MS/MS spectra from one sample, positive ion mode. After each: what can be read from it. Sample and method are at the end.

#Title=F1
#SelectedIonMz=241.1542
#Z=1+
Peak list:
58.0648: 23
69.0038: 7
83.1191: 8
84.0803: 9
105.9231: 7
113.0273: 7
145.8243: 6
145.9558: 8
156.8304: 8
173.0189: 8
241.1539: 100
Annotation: Ion formula probably C12H21N2O3+. It comes off at 8.7 min. Energy setting: 35.

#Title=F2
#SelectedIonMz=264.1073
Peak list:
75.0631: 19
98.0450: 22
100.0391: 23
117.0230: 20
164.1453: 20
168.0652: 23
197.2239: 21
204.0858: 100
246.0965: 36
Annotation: Ion formula probably C10H18NO7+. Confidence 0.88. It comes off at 8.8 min. Energy setting: 35.
Peak assignments: 100.0391 C4H6NO2+; 168.0652 C8H10NO3+ (C2H8O4 lost); 204.0858 C8H14NO5+ (C2H4O2 lost); 246.0965 C10H16NO6+ (H2O lost)

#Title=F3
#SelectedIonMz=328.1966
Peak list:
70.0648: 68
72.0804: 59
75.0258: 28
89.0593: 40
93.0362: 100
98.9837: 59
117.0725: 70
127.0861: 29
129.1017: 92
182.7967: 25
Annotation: Ion formula probably C14H26N5O4+. Confidence 0.53. The spectrum may be mixed. It comes off at 8.7 min. Energy setting: 35.
Peak assignments: 70.0648 C4H8N+; 72.0804 C4H10N+; 127.0861 C6H11N2O+; 129.1017 C6H13N2O+

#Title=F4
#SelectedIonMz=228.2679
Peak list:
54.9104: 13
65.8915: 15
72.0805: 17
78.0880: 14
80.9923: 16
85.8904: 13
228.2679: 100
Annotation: Composition C15H34N+; not identified further. This scan alone may not settle the call. It comes off at 8.7 min. Energy setting: 35.

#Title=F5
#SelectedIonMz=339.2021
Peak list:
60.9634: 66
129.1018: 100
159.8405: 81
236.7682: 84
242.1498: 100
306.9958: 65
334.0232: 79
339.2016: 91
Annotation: Composition C16H27N4O4+; not identified further. This scan alone may not settle the call. Much of the strong signal is not assigned to this ion. It comes off at 8.7 min. Energy setting: 35.

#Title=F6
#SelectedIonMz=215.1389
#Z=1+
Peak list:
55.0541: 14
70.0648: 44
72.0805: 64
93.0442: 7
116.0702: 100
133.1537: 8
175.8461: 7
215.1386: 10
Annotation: [M+H]+ of C10H18N2O3; probably Valylproline, CC(C)C(N)C(=O)N1CCCC1C(=O)O or a near isomer. Class: Carboxylic acids and derivatives. Confidence 0.76. It comes off at 8.6 min. Energy setting: 35.
Peak assignments: 55.0541 C4H7+; 70.0648 C4H8N+; 72.0805 C4H10N+; 93.0442 C5H5N2+; 116.0702 C5H10NO2+ (C5H9NO lost); 215.1386 precursor
Structure candidates for C10H18N2O3 [M+H]+, most likely first: Valylproline, CC(C)C(N)C(=O)N1CCCC1C(=O)O 0.76; something else 0.24

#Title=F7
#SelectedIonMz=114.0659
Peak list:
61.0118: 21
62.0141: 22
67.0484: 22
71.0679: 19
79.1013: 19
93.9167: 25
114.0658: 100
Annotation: Ion formula probably C4H8N3O+. It comes off at 8.7 min. Energy setting: 35.

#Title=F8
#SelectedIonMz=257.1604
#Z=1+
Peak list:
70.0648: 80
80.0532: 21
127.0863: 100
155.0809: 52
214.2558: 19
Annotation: Ion formula probably C11H21N4O3+. Confidence 0.53. It comes off at 8.8 min. Energy setting: 35.
Peak assignments: 70.0648 C4H8N+; 127.0863 C6H11N2O+; 155.0809 C7H11N2O2+
Structure candidates for C11H20N4O3 [M+H]+, most likely first: NCC(=O)N1CCCC1C(=O)NCCCC(N)=O (in silico) 0.13; something else 0.87

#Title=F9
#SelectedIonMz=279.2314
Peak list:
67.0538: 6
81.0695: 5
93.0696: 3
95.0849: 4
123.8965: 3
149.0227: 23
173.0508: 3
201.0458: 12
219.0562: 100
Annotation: Composition C18H31O2+; not identified further. Another ion of the same compound would help confirm this. The spectrum may be mixed. It comes off at 8.8 min. Energy setting: 35.

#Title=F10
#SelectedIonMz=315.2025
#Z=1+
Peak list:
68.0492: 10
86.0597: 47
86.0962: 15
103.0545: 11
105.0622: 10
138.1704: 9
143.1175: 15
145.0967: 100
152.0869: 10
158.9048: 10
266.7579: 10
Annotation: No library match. Tentative formulas, best first: C14H27N4O4+, score 0.27. It comes off at 8.6 min. Energy setting: 35.

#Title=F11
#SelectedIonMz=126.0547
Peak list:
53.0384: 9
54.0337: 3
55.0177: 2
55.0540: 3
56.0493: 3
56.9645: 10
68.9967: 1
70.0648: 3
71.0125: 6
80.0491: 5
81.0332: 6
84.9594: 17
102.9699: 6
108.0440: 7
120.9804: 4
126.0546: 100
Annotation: Ion C6H8NO2+, likely [M+H]+ of C6H7NO2; structure open. Confidence 0.80. It comes off at 8.7 min. Energy setting: 35.
Peak assignments: 53.0384 C4H5+ (C2H3NO2 lost); 54.0337 C3H4N+ (C3H4O2 lost); 55.0177 C3H3O+ (C3H5NO lost); 55.0540 C4H7+ (C2HNO2 lost); 56.0493 C3H6N+ (C3H2O2 lost); 68.9967 C3HO2+ (C3H7N lost); 70.0648 C4H8N+ (C2O2 lost); 71.0125 C3H3O2+ (C3H5N lost); 80.0491 C5H6N+ (CH2O2 lost); 81.0332 C5H5O+ (CH3NO lost); 108.0440 C6H6NO+ (H2O lost); 126.0546 precursor
Structure candidates for C6H7NO2 [M+H]+, most likely first: 7-methyl-4H-1,4-oxazepin-5-one, CC1=CC(=O)NC=CO1 0.09; 2-methyl-4H-1,4-oxazepin-5-one, CC1=CNC(=O)C=CO1 0.06; Cc1occc(=O)c1N (in silico) 0.04; 2-methyl-1,4-oxazepin-6-ol, CC1=CN=CC(O)=CO1 0.03; Cc1c(N)occc1=O (in silico) 0.03; something else 0.75

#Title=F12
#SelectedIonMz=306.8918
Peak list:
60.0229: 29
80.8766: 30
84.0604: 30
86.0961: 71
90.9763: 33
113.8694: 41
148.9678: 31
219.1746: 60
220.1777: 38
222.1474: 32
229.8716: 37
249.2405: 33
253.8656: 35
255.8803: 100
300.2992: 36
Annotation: Likely inorganic or metal-containing ion. This scan alone may not settle the call. Confidence 0.78. It comes off at 8.7 min. Energy setting: 35.

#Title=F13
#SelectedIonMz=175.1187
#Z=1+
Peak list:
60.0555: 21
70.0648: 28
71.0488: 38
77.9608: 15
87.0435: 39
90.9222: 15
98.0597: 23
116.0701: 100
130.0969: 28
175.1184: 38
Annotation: [M+H]+ of C6H14N4O2; best candidate, uncertain: Arginine, NC(N)=NCCCC(N)C(=O)O. Confidence 0.57. It comes off at 8.8 min. Energy setting: 35.
Peak assignments: 70.0648 C4H8N+; 71.0488 C4H7O+; 87.0435 C4H7O2+ (C2H8N4 lost); 98.0597 C5H8NO+ (CH7N3O lost); 116.0701 C5H10NO2+ (CH5N3 lost); 130.0969 C5H12N3O+ (CH3NO lost); 175.1184 precursor
Structure candidates for C6H14N4O2 [M+H]+, most likely first: Arginine, NC(N)=NCCCC(N)C(=O)O 0.57; 5-amino-5-(diaminomethylideneamino)pentanoic acid, NC(N)=NC(N)CCCC(=O)O 0.04; something else 0.39

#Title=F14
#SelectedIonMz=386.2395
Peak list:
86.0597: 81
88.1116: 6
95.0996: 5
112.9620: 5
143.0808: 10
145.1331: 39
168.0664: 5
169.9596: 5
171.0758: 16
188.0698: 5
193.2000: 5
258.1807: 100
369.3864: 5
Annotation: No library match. Formula: undetermined. It comes off at 8.6 min. Energy setting: 35.

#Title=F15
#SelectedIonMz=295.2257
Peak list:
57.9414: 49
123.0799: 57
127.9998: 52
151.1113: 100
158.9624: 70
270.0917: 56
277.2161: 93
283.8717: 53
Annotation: Composition C18H31O3+; not identified further. This scan alone may not settle the call. Much of the strong signal is not assigned to this ion. It comes off at 8.7 min. Energy setting: 35.

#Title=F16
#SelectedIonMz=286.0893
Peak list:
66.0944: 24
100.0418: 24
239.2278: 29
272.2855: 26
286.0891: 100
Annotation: Ion formula probably C10H17NNaO7+. Another ion of the same compound would help confirm this. Much of the strong signal is not assigned to this ion. It comes off at 8.8 min. Energy setting: 35.

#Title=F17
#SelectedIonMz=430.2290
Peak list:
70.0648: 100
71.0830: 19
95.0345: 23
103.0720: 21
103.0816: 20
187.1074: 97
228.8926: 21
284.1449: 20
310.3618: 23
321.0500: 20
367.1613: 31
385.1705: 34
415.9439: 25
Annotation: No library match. Formula: undetermined. Precursor loses C2H7N to 385.1705. It comes off at 8.7 min. Energy setting: 35.

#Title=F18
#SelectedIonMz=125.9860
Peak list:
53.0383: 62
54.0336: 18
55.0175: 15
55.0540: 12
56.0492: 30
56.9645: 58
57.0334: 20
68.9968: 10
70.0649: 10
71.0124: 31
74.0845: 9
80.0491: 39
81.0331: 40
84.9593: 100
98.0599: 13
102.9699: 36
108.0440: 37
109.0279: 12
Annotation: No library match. Formula: undetermined. The spectrum may be mixed. It comes off at 8.8 min. Energy setting: 35.

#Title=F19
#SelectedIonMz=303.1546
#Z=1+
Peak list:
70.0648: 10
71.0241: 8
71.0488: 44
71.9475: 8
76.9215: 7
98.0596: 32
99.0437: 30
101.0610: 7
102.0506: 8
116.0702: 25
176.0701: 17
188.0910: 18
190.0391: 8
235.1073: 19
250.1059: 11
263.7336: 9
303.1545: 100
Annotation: [M+H]+ of C13H22N2O6; best candidate, uncertain: Mycosporine glutaminol, COC1=C(NC(CO)CCC(N)=O)CC(O)(CO)CC1=O. Class: Carboxylic acids and derivatives. Confidence 0.58. It comes off at 8.7 min. Energy setting: 35.
Peak assignments: 70.0648 C4H8N+; 71.0241 C2H3N2O+; 71.0488 C4H7O+; 98.0596 C5H8NO+; 99.0437 C5H7O2+; 116.0702 C5H10NO2+; 176.0701 C10H10NO2+; 188.0910 C8H14NO4+; 235.1073 C12H15N2O3+ (CH8O3 lost); 250.1059 C13H16NO4+ (2 H2O + NH3 lost); 303.1545 precursor
Structure candidates for C13H22N2O6 [M+H]+, most likely first: Mycosporine glutaminol, COC1=C(NC(CO)CCC(N)=O)CC(O)(CO)CC1=O 0.58; Mycosporine-ornithine, COC1=C(NCCCC(N)C(=O)O)CC(O)(CO)CC1=O 0.07; something else 0.35

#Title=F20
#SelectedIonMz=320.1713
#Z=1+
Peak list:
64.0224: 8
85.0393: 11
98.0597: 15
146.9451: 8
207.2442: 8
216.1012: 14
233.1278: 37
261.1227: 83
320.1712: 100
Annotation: Tentatively N=C(N)NCCCC1NC(=O)C(Cc2ccc(O)cc2)NC1=O or a related isomer (C15H21N5O3, [M+H]+). Confidence 0.63. It comes off at 8.7 min. Energy setting: 35.
Peak assignments: 85.0393 C3H5N2O+; 98.0597 C5H8NO+; 216.1012 C13H14NO2+; 233.1278 C13H17N2O2+ (C2H5N3O lost); 261.1227 C14H17N2O3+ (CH5N3 lost); 320.1712 precursor
Structure candidates for C15H21N5O3 [M+H]+, most likely first: N=C(N)NCCCC1NC(=O)C(Cc2ccc(O)cc2)NC1=O 0.63; something else 0.37

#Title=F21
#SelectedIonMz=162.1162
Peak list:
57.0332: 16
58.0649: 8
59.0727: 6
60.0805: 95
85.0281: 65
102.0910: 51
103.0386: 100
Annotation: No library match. Formula: undetermined. It comes off at 8.6 min. Energy setting: 35.

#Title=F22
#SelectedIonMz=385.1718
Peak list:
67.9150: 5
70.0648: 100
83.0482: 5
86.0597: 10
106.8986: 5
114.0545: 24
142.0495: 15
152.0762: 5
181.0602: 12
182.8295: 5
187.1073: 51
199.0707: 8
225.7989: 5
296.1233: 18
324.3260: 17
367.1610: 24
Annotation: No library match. Tentative formulas, best first: C16H25N4O7+, score 0.19. Precursor loses H2O to 367.1610. It comes off at 8.7 min. Energy setting: 35.

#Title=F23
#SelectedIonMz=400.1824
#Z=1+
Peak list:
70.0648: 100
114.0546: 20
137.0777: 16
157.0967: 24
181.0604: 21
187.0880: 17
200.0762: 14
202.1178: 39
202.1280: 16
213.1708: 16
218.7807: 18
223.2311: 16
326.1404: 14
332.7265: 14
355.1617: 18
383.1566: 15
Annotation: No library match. Formula: undetermined. It comes off at 8.8 min. Energy setting: 35.

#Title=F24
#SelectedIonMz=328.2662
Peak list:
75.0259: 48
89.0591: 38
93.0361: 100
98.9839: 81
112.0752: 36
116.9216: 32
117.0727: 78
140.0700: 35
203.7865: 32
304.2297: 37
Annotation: Ion formula probably C19H38NOS+. Another ion of the same compound would help confirm this. Confidence 0.64. The spectrum may be mixed. It comes off at 8.8 min. Energy setting: 35.
Peak assignments: 75.0259 C3H7S+; 93.0361 C3H9OS+; 112.0752 C6H10NO+; 117.0727 C6H13S+

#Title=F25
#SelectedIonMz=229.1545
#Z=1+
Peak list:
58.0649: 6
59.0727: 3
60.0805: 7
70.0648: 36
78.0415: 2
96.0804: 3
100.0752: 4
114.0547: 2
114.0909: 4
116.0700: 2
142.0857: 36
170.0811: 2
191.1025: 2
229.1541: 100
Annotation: [M]+ of C11H21N2O3; best candidate, uncertain: Tmap, CC(C(=O)N1CCCC1C(=O)[O-])[N+](C)(C)C. Class: Carboxylic acids and derivatives. Confidence 0.69. It comes off at 8.6 min. Energy setting: 35.
Peak assignments: 58.0649 C3H8N+; 60.0805 C3H10N+; 70.0648 C4H8N+; 96.0804 C6H10N+; 100.0752 C5H10NO+; 114.0547 C5H8NO2+; 114.0909 C6H12NO+; 116.0700 C5H10NO2+; 142.0857 C7H12NO2+ (C4H9NO lost); 170.0811 C8H12NO3+ (C3H9N lost); 229.1541 precursor
Structure candidates for C11H20N2O3 [M]+, most likely first: Tmap, CC(C(=O)N1CCCC1C(=O)[O-])[N+](C)(C)C 0.69; something else 0.31

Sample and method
Source: Homo sapiens
Mass spectrometer: Obitrap ID-X Tribrid
Time: 872 days post-mortem
Material: tibial bone
Decomposition stage: Skeletonised
Clinical group: deceased body donor
Method: HILIC, positive ESI, metabolomics
Dataset: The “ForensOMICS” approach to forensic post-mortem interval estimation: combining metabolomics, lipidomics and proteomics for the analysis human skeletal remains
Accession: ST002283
